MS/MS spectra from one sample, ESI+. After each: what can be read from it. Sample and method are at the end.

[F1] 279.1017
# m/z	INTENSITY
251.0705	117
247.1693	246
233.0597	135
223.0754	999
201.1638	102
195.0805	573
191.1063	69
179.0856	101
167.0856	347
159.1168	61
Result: Likely formula C18H14O3 ([M+H]+, ion C18H15O3+). Confidence 0.75. RT = 1106 s.
Candidates, with the chance of each: 2-ethoxy-3-phenylnaphthalene-1,4-dione, CCOC1=C(c2ccccc2)C(=O)c2ccccc2C1=O as [M+H]+ 0.34 | ethyl 2-benzyl-3-oxo-1-benzofuran-2-carboxylate, CCOC(=O)C1(Cc2ccccc2)Oc2ccccc2C1=O as [M+H-H2O]+ 0.04 | 2-ethoxy-6-phenylnaphthalene-1,4-dione, CCOC1=CC(=O)c2cc(-c3ccccc3)ccc2C1=O as [M+H]+ 0.03 | none of these 0.59

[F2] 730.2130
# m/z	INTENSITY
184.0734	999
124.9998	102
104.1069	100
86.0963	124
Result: Fragments with one fitting formula: 104.1069 C5H14NO+, 86.0963 C5H12N+. RT = 1102 s

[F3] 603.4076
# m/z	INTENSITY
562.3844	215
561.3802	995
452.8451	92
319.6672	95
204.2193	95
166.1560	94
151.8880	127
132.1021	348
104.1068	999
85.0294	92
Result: Fragments with one fitting formula: 132.1021 C6H14NO2+, 104.1068 C5H14NO+. Commonly read as 104.1068 (choline), though other structures fit. RT = 1115 s

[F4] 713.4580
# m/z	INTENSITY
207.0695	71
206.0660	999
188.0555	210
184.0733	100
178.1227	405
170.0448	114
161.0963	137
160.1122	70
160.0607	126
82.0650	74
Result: Tentative composition C37H65N2O11+. Confidence 0.79. RT = 1114 s

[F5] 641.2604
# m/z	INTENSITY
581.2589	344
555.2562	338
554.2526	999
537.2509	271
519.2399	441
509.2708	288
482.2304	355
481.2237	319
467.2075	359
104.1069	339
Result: Likely formula C35H36N4O8 ([M+H]+, ion C35H37N4O8+). A better scan would help confirm this. Confidence 0.71. RT = 1116 s

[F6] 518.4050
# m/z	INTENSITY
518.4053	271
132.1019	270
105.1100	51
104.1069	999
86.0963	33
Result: Tentative composition C28H56NO7+. Confidence 0.88. RT = 1119 s

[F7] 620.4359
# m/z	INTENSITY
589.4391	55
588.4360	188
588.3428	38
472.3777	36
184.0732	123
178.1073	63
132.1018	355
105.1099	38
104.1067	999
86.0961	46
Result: Tentative composition C30H63NNaO10+. Another ion of the same compound would help confirm this. Confidence 0.71. RT = 1107 s

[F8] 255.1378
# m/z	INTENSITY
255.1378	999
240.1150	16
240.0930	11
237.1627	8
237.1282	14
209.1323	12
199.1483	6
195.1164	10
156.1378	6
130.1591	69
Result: Composition C17H19O2+; not identified further. RT = 1103 s

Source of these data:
Source given for the study: environmental samples
Instrument: Q Exactive
Preparation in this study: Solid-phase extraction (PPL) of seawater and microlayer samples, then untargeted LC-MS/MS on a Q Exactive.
Material: total organic matter
Extract: solid-phase extraction (PPL)
Setting: seaspray mesocosm
Data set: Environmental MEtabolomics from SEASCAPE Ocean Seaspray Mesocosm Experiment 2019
